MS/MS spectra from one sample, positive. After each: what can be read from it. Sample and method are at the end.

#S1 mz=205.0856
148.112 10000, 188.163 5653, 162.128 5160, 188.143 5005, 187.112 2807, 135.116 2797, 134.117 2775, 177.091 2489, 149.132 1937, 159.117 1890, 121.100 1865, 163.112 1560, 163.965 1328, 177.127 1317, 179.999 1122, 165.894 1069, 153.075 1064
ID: Best ion formula, uncertain: C12H13O3+. The call may need more than this one scan. Retention 48.3 min.

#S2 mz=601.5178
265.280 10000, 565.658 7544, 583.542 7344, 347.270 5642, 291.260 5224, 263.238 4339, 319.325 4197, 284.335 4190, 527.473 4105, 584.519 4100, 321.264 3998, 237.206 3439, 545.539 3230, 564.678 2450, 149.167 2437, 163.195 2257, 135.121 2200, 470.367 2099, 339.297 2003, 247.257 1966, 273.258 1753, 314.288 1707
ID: Best ion formula, uncertain: C39H69O4+. Retention 48.3 min.

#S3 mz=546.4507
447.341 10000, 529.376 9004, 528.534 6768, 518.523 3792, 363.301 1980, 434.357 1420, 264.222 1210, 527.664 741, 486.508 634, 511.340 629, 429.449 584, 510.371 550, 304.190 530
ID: Best ion formula, uncertain: C34H60NO4+. Much of the strong signal is not assigned to this ion. Retention 48.6 min.

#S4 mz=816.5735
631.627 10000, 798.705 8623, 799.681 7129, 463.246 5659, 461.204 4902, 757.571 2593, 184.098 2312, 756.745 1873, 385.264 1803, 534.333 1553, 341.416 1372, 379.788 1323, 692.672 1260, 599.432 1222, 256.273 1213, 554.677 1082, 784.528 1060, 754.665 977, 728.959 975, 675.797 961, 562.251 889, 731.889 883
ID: Best ion formula, uncertain: C44H83NO10P+. A better scan would help confirm this. Retention 48.6 min.

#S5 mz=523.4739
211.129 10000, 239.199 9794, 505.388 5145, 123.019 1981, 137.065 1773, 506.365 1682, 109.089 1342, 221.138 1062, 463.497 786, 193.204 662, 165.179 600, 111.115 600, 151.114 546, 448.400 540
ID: Ion formula C33H63O4+; adduct and structure open. A better scan would help confirm this. Retention 48.8 min.

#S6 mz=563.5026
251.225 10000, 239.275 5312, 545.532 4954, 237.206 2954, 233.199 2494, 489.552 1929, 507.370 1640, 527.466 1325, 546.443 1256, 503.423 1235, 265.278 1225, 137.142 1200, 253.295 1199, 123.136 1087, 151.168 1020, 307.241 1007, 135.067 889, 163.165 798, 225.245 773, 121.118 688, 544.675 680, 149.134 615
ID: Ion formula C36H67O4+; adduct and structure open. A better scan would help confirm this. Retention 49.0 min.

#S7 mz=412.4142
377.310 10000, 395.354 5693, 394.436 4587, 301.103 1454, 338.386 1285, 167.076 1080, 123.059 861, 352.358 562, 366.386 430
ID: Ion formula C26H54NO2+; adduct and structure open. A better scan would help confirm this. Much of the strong signal is not assigned to this ion. Retention 49.0 min.

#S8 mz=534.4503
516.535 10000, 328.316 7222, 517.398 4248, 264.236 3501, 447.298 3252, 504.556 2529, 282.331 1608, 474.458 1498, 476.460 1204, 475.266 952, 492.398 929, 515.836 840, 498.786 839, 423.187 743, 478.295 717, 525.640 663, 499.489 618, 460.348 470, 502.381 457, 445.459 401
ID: Best ion formula, uncertain: C33H60NO4+. A better scan would help confirm this. Much of the strong signal is not assigned to this ion. Retention 49.1 min.

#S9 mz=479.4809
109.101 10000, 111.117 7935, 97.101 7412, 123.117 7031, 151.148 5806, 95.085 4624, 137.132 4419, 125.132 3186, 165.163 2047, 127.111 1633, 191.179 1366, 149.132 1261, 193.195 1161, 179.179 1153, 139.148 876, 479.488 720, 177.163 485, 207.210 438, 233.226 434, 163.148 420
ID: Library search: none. Candidate ion formulas, none certain: C32H63O2+, score 0.86. Under C32H63O2+: fragments: 233.226 C17H29+, 207.210 C15H27+, 193.195 C14H25+, 191.179 C14H23+, 179.179 C13H23+, 177.163 C13H21+, 165.163 C12H21+, 163.148 C12H19+, 151.148 C11H19+, 149.132 C11H17+, 139.148 C10H19+, 137.132 C10H17+, 127.111 C8H15O+, 125.132 C9H17+, 123.117 C9H15+, 111.117 C8H15+, 109.101 C8H13+, 97.101 C7H13+, 95.085 C7H11+. Retention 49.2 min.

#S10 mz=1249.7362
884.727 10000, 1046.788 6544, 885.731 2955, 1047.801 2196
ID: [M+Na]+ of C60H110N2O23; a weak lead is CCCCCCCCCCCCCC=CC(O)C(COC1OC(CO)C(OC2OC(CO)C(OC3OC(CO)C(O)C(O)C3NC(C)=O)C(OC3OC(CO)C(O)C(O)C3O)C2O)C(O)C1O)NC(=O)CCCCCCCCCCCCCCC or something close to it. A better scan would help confirm this. (p = 0.51). Retention 49.3 min.

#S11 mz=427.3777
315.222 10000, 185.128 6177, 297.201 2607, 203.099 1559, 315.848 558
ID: Best ion formula, uncertain: C26H51O4+. A better scan would help confirm this. Much of the strong signal is not assigned to this ion. Retention 49.3 min.

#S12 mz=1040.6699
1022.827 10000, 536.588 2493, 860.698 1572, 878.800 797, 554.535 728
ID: Best ion formula, uncertain: C52H98NO19+. This ion alone may not settle the call. Much of the strong signal is not assigned to this ion. Retention 49.3 min.

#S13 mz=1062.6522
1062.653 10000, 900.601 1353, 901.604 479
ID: C52H97NNaO19+; most likely C52H97NO19 as [M+Na]+. No structure assigned. (p = 0.72). Retention 49.4 min.
Annotated peaks: 900.601: C46H87NNaO14+ | 1062.653: C52H97NNaO19+ (precursor)

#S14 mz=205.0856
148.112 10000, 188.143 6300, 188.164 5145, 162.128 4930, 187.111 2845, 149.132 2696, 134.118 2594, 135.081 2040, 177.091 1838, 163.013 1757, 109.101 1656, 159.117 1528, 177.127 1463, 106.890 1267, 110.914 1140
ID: Best ion formula, uncertain: C12H13O3+. The call may need more than this one scan. Retention 49.4 min.

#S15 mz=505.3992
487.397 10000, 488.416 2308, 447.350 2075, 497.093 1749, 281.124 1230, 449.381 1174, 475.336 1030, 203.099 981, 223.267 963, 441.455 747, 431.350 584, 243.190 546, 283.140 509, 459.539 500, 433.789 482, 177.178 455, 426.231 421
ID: Best ion formula, uncertain: C30H53N2O4+. Much of the strong signal is not assigned to this ion. Retention 49.4 min.

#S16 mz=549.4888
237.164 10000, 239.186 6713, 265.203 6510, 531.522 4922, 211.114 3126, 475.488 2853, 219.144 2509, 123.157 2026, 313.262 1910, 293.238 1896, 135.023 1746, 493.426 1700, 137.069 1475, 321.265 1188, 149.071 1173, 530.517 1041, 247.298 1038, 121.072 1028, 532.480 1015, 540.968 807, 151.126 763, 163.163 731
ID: Ion formula C35H65O4+; adduct and structure open. A better scan would help confirm this. Retention 49.6 min.

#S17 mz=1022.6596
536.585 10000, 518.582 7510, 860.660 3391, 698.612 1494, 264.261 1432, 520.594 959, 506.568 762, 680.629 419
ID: Best ion formula, uncertain: C52H96NO18+. A better scan would help confirm this. Retention 49.6 min.

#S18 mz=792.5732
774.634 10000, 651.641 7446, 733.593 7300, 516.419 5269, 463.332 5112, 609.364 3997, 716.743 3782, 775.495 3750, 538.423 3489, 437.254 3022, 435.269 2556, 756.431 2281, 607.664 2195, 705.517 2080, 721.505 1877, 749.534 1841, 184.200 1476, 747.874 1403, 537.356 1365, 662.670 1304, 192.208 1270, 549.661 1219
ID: Best ion formula, uncertain: C42H83NO10P+. Much of the strong signal is not assigned to this ion. Retention 49.6 min.

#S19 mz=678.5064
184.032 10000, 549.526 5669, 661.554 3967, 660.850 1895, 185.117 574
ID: Best ion formula, uncertain: C36H73NO8P+. Retention 49.7 min.

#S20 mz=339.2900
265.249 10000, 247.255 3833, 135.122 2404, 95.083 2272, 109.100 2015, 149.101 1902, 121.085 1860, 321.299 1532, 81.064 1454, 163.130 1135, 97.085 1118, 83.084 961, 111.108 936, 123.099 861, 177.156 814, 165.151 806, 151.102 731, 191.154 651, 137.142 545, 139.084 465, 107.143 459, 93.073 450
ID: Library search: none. No confident formula. Low-mass fragments fit 121.085 C5H13O3+, 109.100 C8H13+. Retention 49.7 min.

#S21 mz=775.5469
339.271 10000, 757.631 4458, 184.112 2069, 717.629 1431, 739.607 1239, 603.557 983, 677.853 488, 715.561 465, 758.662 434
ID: Best ion formula, uncertain: C42H80O10P+. A better scan would help confirm this. Retention 49.7 min.

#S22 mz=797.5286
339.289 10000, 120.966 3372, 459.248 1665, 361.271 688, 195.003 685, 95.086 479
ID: Best ion formula, uncertain: C42H79NaO10P+. Retention 49.8 min.
Annotated peaks: 95.086: C7H11+ | 195.003: C3H9NaO6P+ | 339.289: C21H39O3+ | 361.271: C21H38NaO3+ | 459.248: C21H41NaO7P+

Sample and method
Species: Homo sapiens
Instrument: LTQ Orbitrap Velos
Preparation in this study: MPLEx chloroform/methanol extraction; lipid (organic) phase analysed by LC-MS/MS on LTQ Orbitrap Velos, positive mode, HSS T3 column.
Treatment: icMERS-CoV infection
Time: 0 h
Material: primary human airway epithelial cells
Method: lipidomics, positive mode, LTQ Orbitrap Velos, HSS T3 column
Extract: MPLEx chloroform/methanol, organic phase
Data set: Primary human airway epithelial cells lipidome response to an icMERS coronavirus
